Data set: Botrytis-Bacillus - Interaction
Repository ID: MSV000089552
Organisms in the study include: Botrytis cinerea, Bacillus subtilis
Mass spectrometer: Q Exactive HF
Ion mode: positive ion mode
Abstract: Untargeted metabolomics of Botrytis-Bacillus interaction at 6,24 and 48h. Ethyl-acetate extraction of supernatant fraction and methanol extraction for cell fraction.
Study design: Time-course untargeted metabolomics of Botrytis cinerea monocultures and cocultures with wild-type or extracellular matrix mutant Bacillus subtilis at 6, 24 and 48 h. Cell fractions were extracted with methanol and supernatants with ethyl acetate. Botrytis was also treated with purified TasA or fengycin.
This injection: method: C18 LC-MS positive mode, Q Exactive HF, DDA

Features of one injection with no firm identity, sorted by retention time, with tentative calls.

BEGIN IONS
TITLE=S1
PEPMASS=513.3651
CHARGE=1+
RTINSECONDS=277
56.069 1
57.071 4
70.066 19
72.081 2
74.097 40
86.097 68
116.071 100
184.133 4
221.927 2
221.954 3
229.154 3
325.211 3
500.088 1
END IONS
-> Fragments with one fitting formula: 116.071 C5H10NO2+, 86.097 C5H12N+, 74.097 C4H12N+, 70.066 C4H8N+. Formula candidates: C26H49N4O6+ (score 0.23, explains 75%).

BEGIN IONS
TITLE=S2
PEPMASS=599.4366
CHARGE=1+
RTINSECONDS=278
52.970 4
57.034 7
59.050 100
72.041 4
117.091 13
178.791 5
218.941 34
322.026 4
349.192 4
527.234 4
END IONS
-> [M+H]+ of C30H62O11; best candidate, uncertain: PPG (10), CC(O)COC(C)COC(C)COC(C)COC(C)COC(C)COC(C)COC(C)COC(C)COC(C)CO. Class: Organooxygen compounds.
Chance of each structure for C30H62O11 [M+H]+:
- PPG (10), CC(O)COC(C)COC(C)COC(C)COC(C)COC(C)COC(C)COC(C)COC(C)COC(C)CO 0.57
- CC(O)COC(C)COC(C)COC(C)COC(C)COCC(C)OCC(C)OCC(C)OCC(C)OCC(C)O 0.04
- not listed 0.39
Peak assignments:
- 117.091 C6H13O2+
- 59.050 C3H7O+
- 57.034 C3H5O+

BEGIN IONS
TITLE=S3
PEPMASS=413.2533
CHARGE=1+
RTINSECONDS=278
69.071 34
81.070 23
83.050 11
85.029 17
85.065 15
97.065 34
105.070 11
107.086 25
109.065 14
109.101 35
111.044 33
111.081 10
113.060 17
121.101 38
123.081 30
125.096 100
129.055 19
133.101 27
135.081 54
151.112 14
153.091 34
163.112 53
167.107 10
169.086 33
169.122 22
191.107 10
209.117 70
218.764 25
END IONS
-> Ion C22H37O7+, likely [M+H]+ of C22H36O7; structure open.
Peak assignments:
- 209.117 C12H17O3+
- 191.107 C12H15O2+
- 169.122 C10H17O2+
- 169.086 C9H13O3+
- 167.107 C10H15O2+
- 163.112 C11H15O+
- 153.091 C9H13O2+
- 151.112 C10H15O+
- 135.081 C9H11O+
- 133.101 C10H13+
- 129.055 C6H9O3+
- 125.096 C8H13O+
- 123.081 C8H11O+
- 121.101 C9H13+
- 113.060 C6H9O2+
- 111.081 C7H11O+
- 111.044 C6H7O2+
- 109.101 C8H13+
- 109.065 C7H9O+
- 107.086 C8H11+
- 105.070 C8H9+
- 97.065 C6H9O+
- 85.065 C5H9O+
- 85.029 C4H5O2+
- 83.050 C5H7O+
- 81.070 C6H9+
- 69.071 C5H9+

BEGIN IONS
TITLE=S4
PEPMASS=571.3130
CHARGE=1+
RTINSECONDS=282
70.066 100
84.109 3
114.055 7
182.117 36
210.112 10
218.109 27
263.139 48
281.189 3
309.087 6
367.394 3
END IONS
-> Fragments with one fitting formula: 114.055 C5H8NO2+, 70.066 C4H8N+.

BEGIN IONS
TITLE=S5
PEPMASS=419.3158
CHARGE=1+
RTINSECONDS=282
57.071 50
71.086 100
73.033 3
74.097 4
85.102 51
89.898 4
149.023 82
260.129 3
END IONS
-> Ion C26H43O4+, likely [M+H]+ of C26H42O4; structure open. Class: Benzene and substituted derivatives.
Chance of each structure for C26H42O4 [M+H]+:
- Diisononyl phthalate, CC(C)CCCCCCOC(=O)c1ccccc1C(=O)OCCCCCCC(C)C 0.30
- Bis(3,5,5-trimethylhexyl) phthalate, CC(CCOC(=O)c1ccccc1C(=O)OCCC(C)CC(C)(C)C)CC(C)(C)C 0.05
- bis(2,4-dimethylheptyl) benzene-1,2-dicarboxylate, CCCC(C)CC(C)COC(=O)c1ccccc1C(=O)OCC(C)CC(C)CCC 0.03
- not listed 0.62
Peak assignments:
- 149.023 C8H5O3+
- 85.102 C6H13+
- 71.086 C5H11+
- 57.071 C4H9+

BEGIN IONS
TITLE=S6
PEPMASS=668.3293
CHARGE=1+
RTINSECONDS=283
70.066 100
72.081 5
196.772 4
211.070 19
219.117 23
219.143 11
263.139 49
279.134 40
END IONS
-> Tentative composition C34H46N5O9+.
Peak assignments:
- 279.134 C14H19N2O4+
- 263.139 C14H19N2O3+
- 219.117 C17H15+
- 211.070 C7H9N5O3+•
- 72.081 C4H10N+
- 70.066 C4H8N+

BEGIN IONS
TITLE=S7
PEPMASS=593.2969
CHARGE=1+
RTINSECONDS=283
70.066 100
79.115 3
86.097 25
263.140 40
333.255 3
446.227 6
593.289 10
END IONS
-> Fragments with one fitting formula: 86.097 C5H12N+, 70.066 C4H8N+.

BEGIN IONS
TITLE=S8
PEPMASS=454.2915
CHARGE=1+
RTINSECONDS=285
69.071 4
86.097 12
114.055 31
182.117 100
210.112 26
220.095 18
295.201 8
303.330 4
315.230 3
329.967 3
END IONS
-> Fragments with one fitting formula: 114.055 C5H8NO2+, 86.097 C5H12N+.

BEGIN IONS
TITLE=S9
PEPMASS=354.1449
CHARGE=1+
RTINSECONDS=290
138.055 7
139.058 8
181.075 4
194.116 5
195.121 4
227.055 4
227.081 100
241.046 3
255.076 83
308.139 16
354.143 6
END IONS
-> [M+H]+ of C19H19N3O4, probably CC(=O)c1nc(C(=O)NC(C(=O)O)C(C)C)cc2c1[nH]c1ccccc12. Class: Harmala alkaloids.
Chance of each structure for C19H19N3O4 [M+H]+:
- CC(=O)c1nc(C(=O)NC(C(=O)O)C(C)C)cc2c1[nH]c1ccccc12 0.73
- not listed 0.27
Peak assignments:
- 354.143 C19H20N3O4+ (precursor)
- 308.139 C18H18N3O2+ loss of CH2O2
- 255.076 C14H11N2O3+ loss of C5H9NO
- 227.081 C13H11N2O2+ loss of C6H9NO2
- 181.075 C12H9N2+ loss of C7H11NO4
- 138.055 C7H8NO2+

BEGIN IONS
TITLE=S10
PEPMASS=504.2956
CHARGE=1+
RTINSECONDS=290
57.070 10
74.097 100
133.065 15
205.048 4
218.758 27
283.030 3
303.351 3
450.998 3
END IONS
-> Fragments with one fitting formula: 133.065 C9H9O+, 74.097 C4H12N+, 57.070 C4H9+. Formula candidates: C28H42NO7+ (score 0.47, explains 58%).

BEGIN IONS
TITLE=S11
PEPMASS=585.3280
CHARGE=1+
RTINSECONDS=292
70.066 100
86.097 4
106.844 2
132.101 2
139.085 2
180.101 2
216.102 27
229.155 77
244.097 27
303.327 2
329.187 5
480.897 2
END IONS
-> Fragments with one fitting formula: 70.066 C4H8N+. Formula candidates: C31H45N4O7+ (score 0.12, explains 87%).

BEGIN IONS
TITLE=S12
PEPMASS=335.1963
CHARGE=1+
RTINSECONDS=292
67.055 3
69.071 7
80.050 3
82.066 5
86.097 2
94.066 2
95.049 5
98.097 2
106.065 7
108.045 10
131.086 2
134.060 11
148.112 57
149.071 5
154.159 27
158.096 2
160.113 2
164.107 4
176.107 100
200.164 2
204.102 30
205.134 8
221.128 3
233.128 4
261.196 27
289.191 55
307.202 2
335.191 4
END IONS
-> Ion C18H27N2O4+, likely [M+H]+ of C18H26N2O4; structure open. Class: Carboxylic acids and derivatives.
Peak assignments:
- 261.196 C16H25N2O+ loss of C2H2O3
- 205.134 C12H17N2O+ loss of C6H10O3
- 204.102 C12H14NO2+ loss of C6H13NO2
- 176.107 C11H14NO+ loss of C7H13NO3
- 154.159 C10H20N+ loss of C8H7NO4
- 149.071 C8H9N2O+ loss of C10H18O3
- 148.112 C10H14N+ loss of C8H13NO4
- 134.060 C8H8NO+
- 108.045 C6H6NO+
- 106.065 C7H8N+
- 95.049 C6H7O+
- 82.066 C5H8N+
- 69.071 C5H9+

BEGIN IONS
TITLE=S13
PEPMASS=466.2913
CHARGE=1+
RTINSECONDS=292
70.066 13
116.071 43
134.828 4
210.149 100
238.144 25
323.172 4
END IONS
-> Formula candidates: C24H40N3O6+ (score 0.69, explains 86%); C22H45NO7P+ (score 0.09, explains 86%). If right, neutral C24H39N3O6, [M+H]+. Under C24H40N3O6+: fragment formulas: 238.144 C13H20NO3+, 210.149 C12H20NO2+, 116.071 C5H10NO2+, 70.066 C4H8N+.

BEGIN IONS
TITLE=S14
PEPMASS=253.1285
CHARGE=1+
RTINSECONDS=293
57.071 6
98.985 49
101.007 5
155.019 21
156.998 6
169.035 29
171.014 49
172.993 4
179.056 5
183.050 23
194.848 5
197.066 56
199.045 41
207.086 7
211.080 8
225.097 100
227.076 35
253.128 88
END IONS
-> Neutral losses: C2H4 to 225.097, C4H8 to 197.066.

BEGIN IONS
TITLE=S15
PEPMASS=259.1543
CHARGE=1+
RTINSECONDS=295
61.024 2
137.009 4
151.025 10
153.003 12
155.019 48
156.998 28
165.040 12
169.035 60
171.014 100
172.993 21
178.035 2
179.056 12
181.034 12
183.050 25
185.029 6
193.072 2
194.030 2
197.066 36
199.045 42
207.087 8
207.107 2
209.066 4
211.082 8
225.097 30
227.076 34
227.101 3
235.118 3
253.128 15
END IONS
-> Tentative composition C13H23O5+. Another ion of the same compound would help confirm this. Some main peaks are unassigned, so the spectrum may be mixed.

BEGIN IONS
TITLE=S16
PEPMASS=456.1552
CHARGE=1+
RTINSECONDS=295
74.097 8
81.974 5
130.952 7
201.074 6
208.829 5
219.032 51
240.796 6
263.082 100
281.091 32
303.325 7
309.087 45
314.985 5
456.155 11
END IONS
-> Ion C26H22N3O5+, likely [M+H]+ of C26H21N3O5; structure open. A better scan would help confirm this.
Chance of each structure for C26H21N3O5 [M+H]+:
- O=C(NC(Cc1ccccc1)C(=O)O)c1cc2c([nH]c3ccccc32)c(-c2ccc(CO)o2)n1 (in silico) 0.18
- not listed 0.82
Peak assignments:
- 456.155 C26H22N3O5+ (precursor)
- 263.082 C16H11N2O2+ loss of C10H11NO3

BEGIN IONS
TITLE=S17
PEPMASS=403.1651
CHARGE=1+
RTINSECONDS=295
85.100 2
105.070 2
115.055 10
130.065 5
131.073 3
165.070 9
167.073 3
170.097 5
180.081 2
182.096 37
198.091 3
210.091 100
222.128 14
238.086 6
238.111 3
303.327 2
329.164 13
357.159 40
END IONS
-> Ion C24H23N2O4+, likely [M+H]+ of C24H22N2O4; structure open. Class: Carboxylic acids and derivatives.
Peak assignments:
- 238.086 C15H12NO2+ loss of C9H11NO2
- 222.128 C16H16N+ loss of C8H7NO4
- 210.091 C14H12NO+ loss of C10H11NO3
- 182.096 C13H12N+
- 170.097 C12H12N+
- 165.070 C13H9+
- 130.065 C9H8N+
- 115.055 C9H7+

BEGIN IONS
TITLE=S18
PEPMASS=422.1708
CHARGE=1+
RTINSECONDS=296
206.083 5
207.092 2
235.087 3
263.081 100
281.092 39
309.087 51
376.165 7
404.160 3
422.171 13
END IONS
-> Ion C23H24N3O5+, likely [M+H]+ of C23H23N3O5; structure open.
Chance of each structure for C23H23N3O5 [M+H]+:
- CC(C)CC(NC(=O)c1cc2c([nH]c3ccccc32)c(-c2ccc(CO)o2)n1)C(=O)O (in silico) 0.11
- CCC(C)C(NC(=O)c1cc2c([nH]c3ccccc32)c(-c2ccc(CO)o2)n1)C(=O)O (in silico) 0.08
- not listed 0.81
Peak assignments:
- 422.171 C23H24N3O5+ (precursor)
- 376.165 C22H22N3O3+ loss of CH2O2
- 281.092 C16H13N2O3+ loss of C7H11NO2
- 263.081 C16H11N2O2+ loss of C7H13NO3

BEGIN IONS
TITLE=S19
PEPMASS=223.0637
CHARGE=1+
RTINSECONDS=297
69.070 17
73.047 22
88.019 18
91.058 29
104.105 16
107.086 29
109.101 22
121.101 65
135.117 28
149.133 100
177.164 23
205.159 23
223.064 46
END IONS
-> Fragments with one fitting formula: 107.086 C8H11+, 69.070 C5H9+.
